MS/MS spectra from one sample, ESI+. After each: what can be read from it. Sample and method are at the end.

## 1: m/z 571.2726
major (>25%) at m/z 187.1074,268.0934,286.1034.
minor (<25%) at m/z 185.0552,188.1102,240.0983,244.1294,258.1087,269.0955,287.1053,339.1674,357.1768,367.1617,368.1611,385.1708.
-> Ion C24H39N6O10+, likely [M+H]+ of C24H38N6O10; structure open. Observed at 2.1 min.
Peak formulas, by exact mass: 385.1708 C16H25N4O7+ | 339.1674 C15H23N4O5+ | 286.1034 C11H16N3O6+ | 244.1294 C10H18N3O4+ | 187.1074 C8H15N2O3+

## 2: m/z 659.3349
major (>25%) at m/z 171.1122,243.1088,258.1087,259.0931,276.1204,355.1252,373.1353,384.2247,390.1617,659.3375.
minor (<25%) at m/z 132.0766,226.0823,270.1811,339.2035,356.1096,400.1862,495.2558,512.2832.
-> Ion C27H47N8O11+, likely [M+H]+ of C27H46N8O11; structure open. Observed at 1.9 min.
Candidates for C27H46N8O11 [M+H]+, with the chance of each: CCC(C)C(N)C(=O)NCC(=O)NC(C(=O)NC(CC(N)=O)C(=O)NC(CCC(N)=O)C(=O)NC(CCC(=O)O)C(=O)O)C(C)C (in silico): 16% | other: 84%
Peak formulas, by exact mass: 659.3375 C27H47N8O11+ (precursor) | 373.1353 C14H21N4O8+ | 270.1811 C13H24N3O3+ | 171.1122 C8H15N2O2+ | 132.0766 C4H10N3O2+

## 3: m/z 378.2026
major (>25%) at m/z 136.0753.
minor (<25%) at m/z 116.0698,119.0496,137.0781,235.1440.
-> Likely Tyr-Val-Pro, CC(C)C(NC(=O)C(N)Cc1ccc(O)cc1)C(=O)N1CCCC1C(=O)O or a close isomer (C19H27N3O5, [M+H]+). Observed at 1.9 min.
Candidates for C19H27N3O5 [M+H]+, with the chance of each: Tyr-Val-Pro, CC(C)C(NC(=O)C(N)Cc1ccc(O)cc1)C(=O)N1CCCC1C(=O)O: 79% | other: 21%
Peak formulas, by exact mass: 235.1440 C13H19N2O2+ | 136.0753 C8H10NO+ | 119.0496 C8H7O+ | 116.0698 C5H10NO2+

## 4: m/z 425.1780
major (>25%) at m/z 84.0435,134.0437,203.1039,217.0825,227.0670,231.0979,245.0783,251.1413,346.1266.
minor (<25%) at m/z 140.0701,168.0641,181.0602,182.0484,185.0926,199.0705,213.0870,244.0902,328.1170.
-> No annotation. Observed at 2.0 min.

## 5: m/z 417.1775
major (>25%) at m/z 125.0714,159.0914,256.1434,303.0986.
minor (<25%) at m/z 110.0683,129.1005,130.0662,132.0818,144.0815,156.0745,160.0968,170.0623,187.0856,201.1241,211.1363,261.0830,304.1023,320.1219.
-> Likely O=C(O)CC(NC(=O)C(Cc1c[nH]c2ccccc12)NC(=O)C1CCCN1)C(=O)O or a close isomer (C20H24N4O6, [M+H]+). Observed at 2.1 min.
Candidates for C20H24N4O6 [M+H]+, with the chance of each: O=C(O)CC(NC(=O)C(Cc1c[nH]c2ccccc12)NC(=O)C1CCCN1)C(=O)O: 73% | other: 27%
Peak formulas, by exact mass: 320.1219 C15H18N3O5+ | 261.0830 C8H13N4O6+ | 256.1434 C15H18N3O+ | 201.1241 C9H17N2O3+ | 187.0856 C11H11N2O+ | 159.0914 C10H11N2+ | 144.0815 C10H10N+ | 129.1005 C6H13N2O+ | 125.0714 C6H9N2O+

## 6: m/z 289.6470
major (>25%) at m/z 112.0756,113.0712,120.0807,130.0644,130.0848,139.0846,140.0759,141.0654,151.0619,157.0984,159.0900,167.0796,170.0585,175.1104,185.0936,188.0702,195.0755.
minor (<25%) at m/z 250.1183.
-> Not annotated. Observed at 2.3 min.

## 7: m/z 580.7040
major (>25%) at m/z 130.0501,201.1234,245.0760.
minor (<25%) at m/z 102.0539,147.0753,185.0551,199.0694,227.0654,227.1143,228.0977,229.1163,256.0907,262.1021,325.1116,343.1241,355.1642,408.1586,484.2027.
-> By mass alone: 147.0753 C5H11N2O3+, 102.0539 C4H8NO2+. Observed at 1.8 min.

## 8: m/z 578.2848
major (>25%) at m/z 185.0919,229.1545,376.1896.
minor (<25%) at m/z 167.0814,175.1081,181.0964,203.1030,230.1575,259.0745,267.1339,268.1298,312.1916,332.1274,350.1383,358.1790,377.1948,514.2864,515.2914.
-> Ion C24H44N5O9S+, likely [M+H]+ of C24H43N5O9S; structure open. Observed at 2.3 min.
Peak formulas, by exact mass: 350.1383 C13H24N3O6S+ | 332.1274 C13H22N3O5S+ | 229.1545 C11H21N2O3+ | 203.1030 C8H15N2O4+ | 185.0919 C8H13N2O3+ | 181.0964 C9H13N2O2+ | 175.1081 C7H15N2O3+ | 167.0814 C8H11N2O2+

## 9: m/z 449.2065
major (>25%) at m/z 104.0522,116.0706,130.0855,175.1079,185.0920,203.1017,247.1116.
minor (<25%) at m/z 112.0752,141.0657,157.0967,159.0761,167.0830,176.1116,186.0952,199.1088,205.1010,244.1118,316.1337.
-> Tentatively CSCCC(NC(=O)C(NC(=O)C(N)C(C)O)C(C)O)C(=O)N1CCCC1C(=O)O or a related isomer (C18H32N4O7S, [M+H]+). Observed at 1.8 min.
Candidates for C18H32N4O7S [M+H]+, with the chance of each: CSCCC(NC(=O)C(NC(=O)C(N)C(C)O)C(C)O)C(=O)N1CCCC1C(=O)O: 60% | other: 40%
Peak formulas, by exact mass: 247.1116 C10H19N2O3S+ | 203.1017 C8H15N2O4+ | 185.0920 C8H13N2O3+ | 175.1079 C7H15N2O3+ | 167.0830 C5H15N2O2S+ | 159.0761 C6H11N2O3+ | 157.0967 C7H13N2O2+ | 141.0657 C6H9N2O2+ | 130.0855 C6H12NO2+ | 116.0706 C5H10NO2+ | 112.0752 C6H10NO+ | 104.0522 C4H10NS+

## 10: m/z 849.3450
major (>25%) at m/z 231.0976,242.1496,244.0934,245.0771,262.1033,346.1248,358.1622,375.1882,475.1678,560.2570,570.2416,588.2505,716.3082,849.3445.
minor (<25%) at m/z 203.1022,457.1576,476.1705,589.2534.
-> Ion formula probably C33H53N8O18+. Observed at 2.0 min.
Peak formulas, by exact mass: 849.3445 C33H53N8O18+ (precursor) | 242.1496 C11H20N3O3+

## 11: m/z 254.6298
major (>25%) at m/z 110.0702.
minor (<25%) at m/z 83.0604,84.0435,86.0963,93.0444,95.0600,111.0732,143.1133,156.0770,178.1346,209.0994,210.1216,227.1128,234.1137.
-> Not annotated. Observed at 2.3 min.

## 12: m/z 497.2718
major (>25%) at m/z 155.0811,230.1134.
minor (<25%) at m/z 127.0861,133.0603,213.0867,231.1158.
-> Tentatively CCC(C)C(NC(=O)C1CCCN1C(=O)CN)C(=O)N1CCCC1C(=O)NC(CC(N)=O)C(=O)O or a related isomer (C22H36N6O7, [M+H]+). Likely class: Polypeptides. Observed at 2.2 min.
Candidates for C22H36N6O7 [M+H]+, with the chance of each: CCC(C)C(NC(=O)C1CCCN1C(=O)CN)C(=O)N1CCCC1C(=O)NC(CC(N)=O)C(=O)O: 30% | CC(C)CC(NC(=O)C1CCCN1C(=O)CN)C(=O)N1CCCC1C(=O)NC(CC(N)=O)C(=O)O (in silico): 10% | other: 60%
Peak formulas, by exact mass: 230.1134 C9H16N3O4+ | 155.0811 C7H11N2O2+ | 133.0603 C4H9N2O3+ | 127.0861 C6H11N2O+

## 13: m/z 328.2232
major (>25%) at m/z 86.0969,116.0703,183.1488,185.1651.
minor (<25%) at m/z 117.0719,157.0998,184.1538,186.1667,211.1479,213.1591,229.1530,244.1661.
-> Tentatively Ile-Val-Pro, CCC(C)C(N)C(=O)NC(C(=O)N1CCCC1C(=O)O)C(C)C or a related isomer (C16H29N3O4, [M+H]+). Observed at 2.3 min.
Candidates for C16H29N3O4 [M+H]+, with the chance of each: Val-Leu-Pro, CC(C)CC(NC(=O)C(N)C(C)C)C(=O)N1CCCC1C(=O)O: 29% | Val-Ile-Pro, CCC(C)C(NC(=O)C(N)C(C)C)C(=O)N1CCCC1C(=O)O: 15% | Ile-Val-Pro, CCC(C)C(N)C(=O)NC(C(=O)N1CCCC1C(=O)O)C(C)C: 3% | Leu-Val-Pro, CC(C)CC(N)C(=O)NC(C(=O)N1CCCC1C(=O)O)C(C)C: 3% | other: 50%
Peak formulas, by exact mass: 229.1530 C11H21N2O3+ | 213.1591 C11H21N2O2+ | 185.1651 C10H21N2O+ | 183.1488 C10H19N2O+ | 157.0998 C12H13+ | 116.0703 C5H10NO2+ | 86.0969 C5H12N+

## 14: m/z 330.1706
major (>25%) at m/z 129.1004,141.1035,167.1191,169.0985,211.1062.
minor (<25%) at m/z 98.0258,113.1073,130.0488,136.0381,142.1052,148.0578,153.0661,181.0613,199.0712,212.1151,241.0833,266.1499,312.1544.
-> By mass alone: 113.1073 C6H13N2+. Observed at 1.9 min.

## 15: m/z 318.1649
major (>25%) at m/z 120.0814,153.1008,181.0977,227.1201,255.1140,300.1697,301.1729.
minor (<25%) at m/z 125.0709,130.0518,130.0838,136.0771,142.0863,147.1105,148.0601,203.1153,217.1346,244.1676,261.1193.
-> Ion formula probably C13H24N3O6+. This scan alone may not settle the call. Observed at 2.0 min.

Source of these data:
Source: Staphylococcus aureus
Acquired on: impact
Study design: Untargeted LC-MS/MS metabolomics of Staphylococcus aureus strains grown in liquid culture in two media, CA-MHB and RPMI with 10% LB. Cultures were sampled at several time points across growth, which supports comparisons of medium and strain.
Sample metadata: time: 4.0 h; strain: TCH1516; method: positive polarity, MS2; medium: CA-MHB
Data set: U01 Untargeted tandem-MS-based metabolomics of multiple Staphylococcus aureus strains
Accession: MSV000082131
